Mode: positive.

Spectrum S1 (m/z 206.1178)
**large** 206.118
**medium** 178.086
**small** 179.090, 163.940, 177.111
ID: Best ion formula, uncertain: C12H16NO2+. Estimated probability 0.68. RT = 0.6 min.
Annotated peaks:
178.086 C10H12NO2+ (C2H4 lost)
206.118 C12H16NO2+ precursor

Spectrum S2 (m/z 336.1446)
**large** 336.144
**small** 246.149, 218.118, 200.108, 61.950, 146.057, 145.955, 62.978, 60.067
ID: Best ion formula, uncertain: C17H22NO6+. This ion alone may not settle the call. Estimated probability 0.87. RT = 0.6 min.
Annotated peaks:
200.108 C13H14NO+ (C4H8O5 lost)
218.118 C13H16NO2+ (C4H6O4 lost)
246.149 C15H20NO2+ (C2H2O4 lost)
336.144 C17H22NO6+ precursor

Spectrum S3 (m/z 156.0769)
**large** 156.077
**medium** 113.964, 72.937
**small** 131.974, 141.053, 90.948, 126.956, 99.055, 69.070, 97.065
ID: Ion C6H10N3O2+, likely [M+H]+ of C6H9N3O2; structure open. RT = 0.8 min

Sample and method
Species: Mus musculus
Instrument: Q Exactive
Preparation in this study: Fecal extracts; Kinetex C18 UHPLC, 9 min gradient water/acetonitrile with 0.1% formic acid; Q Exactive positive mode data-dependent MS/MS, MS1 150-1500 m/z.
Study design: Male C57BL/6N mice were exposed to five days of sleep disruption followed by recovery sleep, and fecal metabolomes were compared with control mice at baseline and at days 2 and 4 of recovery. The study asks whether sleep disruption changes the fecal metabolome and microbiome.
Sample metadata: method: C18 UHPLC, Q Exactive, positive mode; material: feces; strain: C57BL/6N; run type: standard
Dataset: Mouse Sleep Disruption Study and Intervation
